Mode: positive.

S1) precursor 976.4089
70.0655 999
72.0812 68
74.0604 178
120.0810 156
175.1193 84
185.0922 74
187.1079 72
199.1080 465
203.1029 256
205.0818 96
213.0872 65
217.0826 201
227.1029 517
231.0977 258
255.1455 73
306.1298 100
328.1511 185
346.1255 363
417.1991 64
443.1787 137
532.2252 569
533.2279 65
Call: Low-mass fragments fit 120.0810 C8H10N+, 74.0604 C3H8NO+, 72.0812 C4H10N+, 70.0655 C4H8N+. It comes off at 126 s.

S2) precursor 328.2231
70.0655 999 C4H8N+
72.0812 202 C4H10N+
84.0447 21
84.0810 38
86.0966 314 C5H12N+
98.0603 23
110.0715 57 C5H8N3+
116.0708 40
120.0808 43 C8H10N+
129.1024 33
159.0919 28
169.1339 103 C9H17N2O+ (C7H13NO3 lost)
183.1495 128 C10H19N2O+ (C6H11NO3 lost)
197.1287 82 C10H17N2O2+ (C6H13NO2 lost)
211.1445 69 C11H19N2O2+ (C5H11NO2 lost)
215.1395 476 C10H19N2O3+ (C6H11NO lost)
216.1427 20
229.1551 605 C11H21N2O3+ (C5H9NO lost)
230.1586 30
299.2188 43
328.2234 121 precursor
Call: Tentatively CCC(C)C(NC(=O)C1CCCN1C(=O)C(N)C(C)C)C(=O)O or a related isomer (C16H29N3O4, [M+H]+). It comes off at 126 s.
Structure candidates for C16H29N3O4 [M+H]+, most likely first: 0.28 Ile-Pro-Val, CCC(C)C(N)C(=O)N1CCCC1C(=O)NC(C(=O)O)C(C)C; 0.10 Leu-Pro-Val, CC(C)CC(N)C(=O)N1CCCC1C(=O)NC(C(=O)O)C(C)C; 0.03 CCC(C)C(NC(=O)C1CCCN1C(=O)C(N)C(C)C)C(=O)O; 0.59 not listed

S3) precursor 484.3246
60.0560 53
70.0655 933 C4H8N+
72.0812 114 C4H10N+
84.0445 114 C4H6NO+
84.0809 228 C5H10N+
86.0966 274 C5H12N+
110.0714 141 C5H8N3+
112.0869 200 C5H10N3+
115.0866 67 C5H11N2O+
116.0709 63 C5H10NO2+
129.1025 126
140.0823 93 C6H10N3O+
156.0768 77 C6H10N3O2+
157.1086 237 C6H13N4O+
169.1337 140 C9H17N2O+
211.1558 545 C10H19N4O+
228.1822 298 C10H22N5O+
229.1549 315 C11H21N2O3+
239.1509 94 C11H19N4O2+
256.1771 137 C11H22N5O2+
371.2411 122 C16H31N6O4+ (C6H11NO lost)
484.3253 999 precursor
Call: C22H42N7O5+; most likely C22H41N7O5 as [M+H]+. No structure assigned. It comes off at 119 s.

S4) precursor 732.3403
70.0655 314 C4H8N+
72.0811 174 C4H10N+
84.0446 323 C4H6NO+
84.0809 102 C5H10N+
86.0965 999 C5H12N+
102.0552 474 C4H8NO2+
110.0717 75 C5H8N3+
129.1023 214
181.0615 61 C8H9N2O3+
183.1136 89 C9H15N2O2+
215.1392 345 C10H19N2O3+
216.0976 62 C8H14N3O4+
226.0830 290
229.1202 81 C11H13N6+
241.0816 111 C10H13N2O5+
243.1344 311
244.0931 234
338.1001 66
355.1222 59
366.9252 53
373.1373 66
517.4899 59
Call: Ion formula probably C30H50N7O14+. It comes off at 119 s.

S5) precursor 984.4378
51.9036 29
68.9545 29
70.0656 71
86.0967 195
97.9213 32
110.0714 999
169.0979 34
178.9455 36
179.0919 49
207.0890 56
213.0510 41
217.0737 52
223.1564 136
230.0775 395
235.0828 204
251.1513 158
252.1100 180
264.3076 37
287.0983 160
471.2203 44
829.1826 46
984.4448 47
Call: Low-mass fragments fit 110.0714 C5H8N3+, 86.0967 C5H12N+, 70.0656 C4H8N+. It comes off at 126 s.

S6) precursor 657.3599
70.0655 999 C4H8N+
72.0811 114 C4H10N+
84.0810 78 C5H10N+
86.0966 159 C5H12N+
110.0716 75 C5H8N3+
115.0865 89 C5H11N2O+
129.1024 99
141.1025 299 C7H13N2O+
159.1131 42 C7H15N2O2+
169.0975 373 C8H13N2O2+
186.0875 93 C7H12N3O3+
212.1030 71 C9H14N3O3+
226.1187 190 C10H16N3O3+
255.1455 40 C11H19N4O3+
257.1245 79
258.1440 63
283.1399 145
301.1515 107
326.1825 115
354.1768 181
471.2569 522
472.2596 71
Call: C28H49N8O10+; most likely C28H48N8O10 as [M+H]+. No structure assigned. This scan alone may not settle the call. It comes off at 123 s.
Structure candidates for C28H48N8O10 [M+H]+, most likely first: 0.11 CC(C)CC(NC(=O)C(C)N)C(=O)NC(C(=O)NC(CC(N)=O)C(=O)N1CCCC1C(=O)NC(C)C(=O)NC(C)C(=O)O)C(C)O (in silico); 0.89 not listed

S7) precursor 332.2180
56.0500 28
70.0655 110 C4H8N+
72.0811 170 C4H10N+
74.0603 105 C3H8NO+
84.0446 54 C4H6NO+
84.0809 39
86.0966 148 C5H12N+
101.0711 188 C4H9N2O+
110.0717 26
120.0810 29
128.1071 71 C7H14NO+
129.1024 87
132.1019 22
155.1181 24
173.1287 999 C8H17N2O2+ (C7H13NO3 lost)
174.1322 29
187.1443 160 C9H19N2O2+ (C6H11NO3 lost)
201.1237 221 C9H17N2O3+ (C6H13NO2 lost)
215.1398 28
231.1709 30
Call: C15H30N3O5+; most likely C15H29N3O5 as [M+H]+. No structure assigned. It comes off at 116 s.
Structure candidates for C15H29N3O5 [M+H]+, most likely first: 0.20 Thr-Val-Leu, CC(C)CC(NC(=O)C(NC(=O)C(N)C(C)O)C(C)C)C(=O)O; 0.14 Thr-Val-Ile, CCC(C)C(NC(=O)C(NC(=O)C(N)C(C)O)C(C)C)C(=O)O; 0.66 not listed

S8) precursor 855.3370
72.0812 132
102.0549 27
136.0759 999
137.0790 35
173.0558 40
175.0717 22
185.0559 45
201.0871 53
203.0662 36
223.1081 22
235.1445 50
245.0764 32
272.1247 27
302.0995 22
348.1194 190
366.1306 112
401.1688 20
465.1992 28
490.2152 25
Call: Low-mass fragments fit 136.0759 C8H10NO+, 72.0812 C4H10N+. It comes off at 121 s.

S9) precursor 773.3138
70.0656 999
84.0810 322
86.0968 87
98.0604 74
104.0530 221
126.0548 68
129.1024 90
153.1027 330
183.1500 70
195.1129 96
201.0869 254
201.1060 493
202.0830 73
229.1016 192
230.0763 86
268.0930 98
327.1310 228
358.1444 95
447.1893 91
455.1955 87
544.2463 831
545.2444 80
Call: Low-mass fragments fit 153.1027 C8H13N2O+, 98.0604 C5H8NO+, 86.0968 C5H12N+, 84.0810 C5H10N+, 70.0656 C4H8N+. It comes off at 119 s.

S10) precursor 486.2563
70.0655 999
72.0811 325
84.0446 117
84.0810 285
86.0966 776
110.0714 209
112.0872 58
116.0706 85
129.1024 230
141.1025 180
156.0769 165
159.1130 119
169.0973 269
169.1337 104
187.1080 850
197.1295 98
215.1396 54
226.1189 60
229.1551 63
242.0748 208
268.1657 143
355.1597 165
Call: Low-mass fragments fit 169.1337 C9H17N2O+, 169.0973 C8H13N2O2+, 159.1130 C7H15N2O2+, 156.0769 C6H10N3O2+, 141.1025 C7H13N2O+, 116.0706 C5H10NO2+, 110.0714 C5H8N3+, 86.0966 C5H12N+, 84.0810 C5H10N+, 84.0446 C4H6NO+, 72.0811 C4H10N+, 70.0655 C4H8N+. Candidate ion formulas, none certain: C21H36N5O8+ (96% of fragment height). It comes off at 117 s.

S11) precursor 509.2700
70.0655 999 C4H8N+
72.0810 251 C4H10N+
84.0446 245 C4H6NO+
84.0811 331 C5H10N+
86.0965 524 C5H12N+
101.0714 87 C4H9N2O+
102.0551 178 C4H8NO2+
110.0714 402 C5H8N3+
120.0811 287 C8H10N+
124.0869 220 C6H10N3+
129.1023 274
133.0609 66 C4H9N2O3+
136.0758 236 C8H10NO+
147.0768 97 C5H11N2O3+
170.0924 690 C7H12N3O2+
183.1499 176 C10H19N2O+
213.1240 169 C10H17N2O3+
263.1146 63 C12H15N4O3+
281.1247 87 C12H17N4O4+
299.1342 84 C12H19N4O5+
375.2336 60 C15H31N6O5+ (C8H6O2 lost)
509.2756 346 precursor
Call: C23H37N6O7+; most likely C23H36N6O7 as [M+H]+. No structure assigned. This scan alone may not settle the call. It comes off at 114 s.
Structure candidates for C23H36N6O7 [M+H]+, most likely first: 0.12 CCC(C)C(NC(=O)C1CCCN1)C(=O)NC(CCC(=O)O)C(=O)NC(Cc1cn(C)cn1)C(=O)O (in silico); 0.04 CC(C)CC(NC(=O)C1CCCN1)C(=O)NC(CCC(=O)O)C(=O)NC(Cc1cn(C)cn1)C(=O)O (in silico); 0.84 not listed

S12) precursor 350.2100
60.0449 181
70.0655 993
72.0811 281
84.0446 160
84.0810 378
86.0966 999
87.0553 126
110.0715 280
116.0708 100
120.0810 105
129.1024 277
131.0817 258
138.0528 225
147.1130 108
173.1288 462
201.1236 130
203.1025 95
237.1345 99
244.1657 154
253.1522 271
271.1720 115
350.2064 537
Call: Low-mass fragments fit 173.1288 C8H17N2O2+, 147.1130 C6H15N2O2+, 131.0817 C5H11N2O2+, 120.0810 C8H10N+, 116.0708 C5H10NO2+, 110.0715 C5H8N3+, 87.0553 C3H7N2O+, 86.0966 C5H12N+, 84.0810 C5H10N+, 84.0446 C4H6NO+, 72.0811 C4H10N+, 70.0655 C4H8N+, 60.0449 C2H6NO+. It comes off at 118 s.

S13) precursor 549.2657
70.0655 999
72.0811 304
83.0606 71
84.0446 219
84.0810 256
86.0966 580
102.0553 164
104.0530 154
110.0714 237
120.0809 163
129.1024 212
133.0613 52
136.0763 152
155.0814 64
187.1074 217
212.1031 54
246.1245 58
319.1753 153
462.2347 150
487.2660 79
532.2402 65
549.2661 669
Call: Low-mass fragments fit 136.0763 C8H10NO+, 120.0809 C8H10N+, 110.0714 C5H8N3+, 102.0553 C4H8NO2+, 86.0966 C5H12N+, 84.0810 C5H10N+, 84.0446 C4H6NO+, 83.0606 C4H7N2+, 72.0811 C4H10N+, 70.0655 C4H8N+. Candidate ion formulas, none certain: C27H42N4O4PS+ (100% of fragment height). It comes off at 117 s.

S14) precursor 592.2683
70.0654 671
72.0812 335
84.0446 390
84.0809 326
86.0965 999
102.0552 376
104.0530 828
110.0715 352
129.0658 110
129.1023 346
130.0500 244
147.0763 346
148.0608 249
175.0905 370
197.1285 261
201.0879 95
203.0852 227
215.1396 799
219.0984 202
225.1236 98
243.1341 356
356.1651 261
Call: Low-mass fragments fit 147.0763 C5H11N2O3+, 130.0500 C5H8NO3+, 129.0658 C5H9N2O2+, 110.0715 C5H8N3+, 102.0552 C4H8NO2+, 86.0965 C5H12N+, 84.0809 C5H10N+, 84.0446 C4H6NO+, 72.0812 C4H10N+, 70.0654 C4H8N+. Candidate ion formulas, none certain: C29H42N3O8S+ (100% of fragment height). It comes off at 118 s.

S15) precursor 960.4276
72.0812 999 C4H10N+
87.0554 102 C3H7N2O+
102.0550 182 C4H8NO2+
129.1020 77
141.0658 108 C6H9N2O2+
158.0928 213 C6H12N3O2+
169.0976 94 C8H13N2O2+
183.1129 78 C9H15N2O2+
186.0881 492 C7H12N3O3+
187.0721 277
197.0921 108 C9H13N2O3+
214.1192 519 C9H16N3O3+
217.0830 96
240.1348 207 C11H18N3O3+
244.0934 91
245.0754 372
298.1417 108 C14H16N7O+
316.1131 173
344.1474 76 C15H18N7O3+
400.1839 83
430.1577 97
529.2209 90
Call: C38H62N11O18+; most likely C38H61N11O18 as [M+H]+. No structure assigned. It comes off at 124 s.

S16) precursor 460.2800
60.0449 47 C2H6NO+
70.0655 509 C4H8N+
72.0812 278 C4H10N+
74.0605 63 C3H8NO+
84.0447 147 C4H6NO+
84.0810 302 C5H10N+
86.0966 999 C5H12N+
101.0711 81
102.0552 68 C4H8NO2+
110.0716 112
120.0807 69 C8H10N+
129.1024 267
136.0758 68 C8H10NO+
147.0767 93
173.1287 131
187.1079 57
196.1451 51
197.1286 69
201.1236 103
214.1557 51
215.1397 46
242.1503 94
Call: Ion formula probably C21H44NNaO6P+. The call may need more than this one scan. It comes off at 120 s.

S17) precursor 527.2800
70.0655 999 C4H8N+
72.0811 176 C4H10N+
84.0446 103 C4H6NO+
84.0810 170 C5H10N+
86.0967 602 C5H12N+
110.0715 346 C5H8N3+
120.0809 77 C8H10N+
129.1026 214
136.0759 87 C8H10NO+
183.1493 202 C10H19N2O+
195.0768 99 C9H11N2O3+
203.1029 142 C8H15N2O4+
211.1426 105 C9H17N5O+•
212.1034 155 C9H14N3O3+
220.1448 67 C12H18N3O+
245.1133 185 C10H17N2O5+
266.1500 134 C13H20N3O3+
308.1586 180
325.1881 215 C15H25N4O4+
342.1668 218 C15H24N3O6+ (C8H15N3O2 lost)
343.1696 77
358.1979 65 C16H28N3O6+ (C7H11N3O2 lost)
Call: Ion formula probably C23H39N6O8+. This scan alone may not settle the call. It comes off at 121 s.

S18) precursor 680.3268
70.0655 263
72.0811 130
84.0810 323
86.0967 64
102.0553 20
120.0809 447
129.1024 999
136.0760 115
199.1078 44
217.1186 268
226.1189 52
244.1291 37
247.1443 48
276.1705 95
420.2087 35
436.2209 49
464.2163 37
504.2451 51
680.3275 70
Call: Low-mass fragments fit 136.0760 C8H10NO+, 120.0809 C8H10N+, 86.0967 C5H12N+, 84.0810 C5H10N+, 72.0811 C4H10N+, 70.0655 C4H8N+. It comes off at 125 s.

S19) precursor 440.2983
60.0561 79
70.0655 473 C4H8N+
72.0811 107 C4H10N+
84.0446 63 C4H6NO+
84.0811 118 C5H10N+
86.0966 317 C5H12N+
110.0713 98 C5H8N3+
112.0871 109 C5H10N3+
129.1023 84
155.0817 134 C7H11N2O2+
157.1088 113 C6H13N4O+
169.1088 215 C7H13N4O+
197.1035 321 C8H13N4O2+
214.1302 138 C8H16N5O2+
282.1927 107 C13H24N5O2+ (C7H14N2O2 lost)
299.2189 389 C13H27N6O2+ (C7H11NO2 lost)
326.2304 140 C14H28N7O2+ (C6H10O2 lost)
327.2131 195 C14H27N6O3+ (C6H11NO lost)
395.2766 85 C19H35N6O3+ (CH3NO lost)
412.3037 999 C19H38N7O3+ (CO lost)
413.3069 116
440.2991 599 precursor
Call: Ion formula probably C20H38N7O4+. This ion alone may not settle the call. It comes off at 121 s.

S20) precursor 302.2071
70.0655 74 C4H8N+
72.0812 127 C4H10N+
84.0810 27
86.0966 999 C5H12N+
87.0999 25
110.0715 31
118.0864 68 C5H12NO2+ (C9H16N2O2 lost)
129.1024 21
143.1180 58 C7H15N2O+ (C7H13NO3 lost)
157.1339 833 C8H17N2O+ (C6H11NO3 lost)
158.1377 25
185.1287 280 C9H17N2O2+ (C5H11NO2 lost)
189.1235 34
231.1707 43 C11H23N2O3+ (C3H5NO lost)
Call: Tentatively Ala-Ile-Val, CCC(C)C(NC(=O)C(C)N)C(=O)NC(C(=O)O)C(C)C or a related isomer (C14H27N3O4, [M+H]+). It comes off at 122 s.
Structure candidates for C14H27N3O4 [M+H]+, most likely first: 0.58 Ala-Ile-Val, CCC(C)C(NC(=O)C(C)N)C(=O)NC(C(=O)O)C(C)C; 0.06 Ala-Leu-Val, CC(C)CC(NC(=O)C(C)N)C(=O)NC(C(=O)O)C(C)C; 0.36 not listed

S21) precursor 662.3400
70.0655 438 C4H8N+
72.0812 487 C4H10N+
74.0603 428 C3H8NO+
84.0446 130 C4H6NO+
86.0965 182 C5H12N+
102.0553 147 C4H8NO2+
110.0712 144 C5H8N3+
127.0867 131 C6H11N2O+
129.1022 133
141.1025 165 C7H13N2O+
169.0976 203 C8H13N2O2+
183.1133 195 C9H15N2O2+
185.0922 611 C8H13N2O3+
186.1239 999 C8H16N3O2+
203.1023 286 C8H15N2O4+
214.1189 638 C9H16N3O3+
229.1185 435 C10H17N2O4+
231.0980 253
247.1286 149 C10H19N2O5+
297.1553 178
314.1351 181
398.2035 132
Call: C27H48N7O12+; most likely C27H47N7O12 as [M+H]+. No structure assigned. It comes off at 125 s.
Structure candidates for C27H47N7O12 [M+H]+, most likely first: 0.20 CC(C)C(NC(=O)C(CCC(=O)O)NC(=O)C(NC(=O)C(NC(=O)C(NC(=O)C(N)CC(N)=O)C(C)C)C(C)O)C(C)O)C(=O)O (in silico); 0.80 not listed

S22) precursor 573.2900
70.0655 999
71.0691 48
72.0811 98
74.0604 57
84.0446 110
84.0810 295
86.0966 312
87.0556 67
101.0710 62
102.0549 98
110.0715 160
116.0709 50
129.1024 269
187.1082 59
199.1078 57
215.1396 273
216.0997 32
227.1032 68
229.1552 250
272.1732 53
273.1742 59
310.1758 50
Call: Low-mass fragments fit 102.0549 C4H8NO2+, 101.0710 C4H9N2O+, 87.0556 C3H7N2O+, 86.0966 C5H12N+, 84.0810 C5H10N+, 84.0446 C4H6NO+, 74.0604 C3H8NO+, 72.0811 C4H10N+, 70.0655 C4H8N+. It comes off at 119 s.

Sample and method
Sample origin: Mus musculus
Instrument: Q Exactive
Preparation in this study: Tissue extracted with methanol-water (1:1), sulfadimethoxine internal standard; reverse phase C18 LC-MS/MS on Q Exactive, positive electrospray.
Sample: extract: methanol-water (1:1); method: reverse phase C18, positive ESI, Q Exactive; material: stomach
Study: ABX 3D Mouse Plates 1-16
Tags: 3DMouse
